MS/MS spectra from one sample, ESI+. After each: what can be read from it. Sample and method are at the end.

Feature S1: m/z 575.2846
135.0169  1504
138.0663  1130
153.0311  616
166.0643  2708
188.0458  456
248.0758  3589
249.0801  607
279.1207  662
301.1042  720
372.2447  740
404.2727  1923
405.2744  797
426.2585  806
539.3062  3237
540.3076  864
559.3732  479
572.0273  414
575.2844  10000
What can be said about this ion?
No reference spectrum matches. No confident formula. Mass differences fit HCl to 539.3062. Small ions: 138.0663 C6H8N3O+. Eluted at 6.9 min.

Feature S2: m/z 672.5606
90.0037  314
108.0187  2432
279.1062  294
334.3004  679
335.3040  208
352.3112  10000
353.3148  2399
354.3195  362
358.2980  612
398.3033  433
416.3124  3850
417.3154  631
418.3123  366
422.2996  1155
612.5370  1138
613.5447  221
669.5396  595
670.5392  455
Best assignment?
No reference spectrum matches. No confident formula. Mass differences fit C2H4O2 to 612.5370. Small ions: 108.0187 C4H2N3O+. Eluted at 10.7 min.

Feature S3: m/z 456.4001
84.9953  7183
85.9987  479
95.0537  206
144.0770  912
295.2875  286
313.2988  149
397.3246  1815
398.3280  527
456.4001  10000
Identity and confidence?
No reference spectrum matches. No confident formula. Mass differences fit C3H9N to 397.3246. Small ions: 144.0770 C5H10N3O2+. Eluted at 7.5 min.

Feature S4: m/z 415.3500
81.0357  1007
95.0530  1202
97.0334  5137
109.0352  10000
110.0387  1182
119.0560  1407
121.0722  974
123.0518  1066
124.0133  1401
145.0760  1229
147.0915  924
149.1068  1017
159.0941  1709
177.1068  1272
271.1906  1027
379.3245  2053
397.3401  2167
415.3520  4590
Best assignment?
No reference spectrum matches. No confident formula. Small ions: 149.1068 C9H13N2+, 147.0915 C9H11N2+, 145.0760 C9H9N2+. Eluted at 7.9 min.

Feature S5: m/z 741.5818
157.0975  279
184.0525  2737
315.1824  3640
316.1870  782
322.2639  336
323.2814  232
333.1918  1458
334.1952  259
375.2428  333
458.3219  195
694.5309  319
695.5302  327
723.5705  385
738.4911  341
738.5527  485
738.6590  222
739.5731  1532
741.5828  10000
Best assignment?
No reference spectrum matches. No confident formula. Mass differences fit H2O to 723.5705. Small ions: 157.0975 C7H13N2O2+. Eluted at 10.7 min.

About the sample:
Organism or sample type: Sarcophyton glaucum
Mass spectrometer: maXis
Study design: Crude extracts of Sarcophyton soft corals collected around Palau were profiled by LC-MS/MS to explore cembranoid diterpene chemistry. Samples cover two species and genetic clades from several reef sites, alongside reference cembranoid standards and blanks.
Material: soft coral crude extract
Method: C18 reverse phase, ESI positive, maXis
Setting: KB Channel
Strain: S. glaucum clade F
Extract: dichloromethane-methanol (1:1)
Latitude and longitude as deposited: 7.31 N, 134.52 E
Dataset: Sarcophyton coral samples from Palau
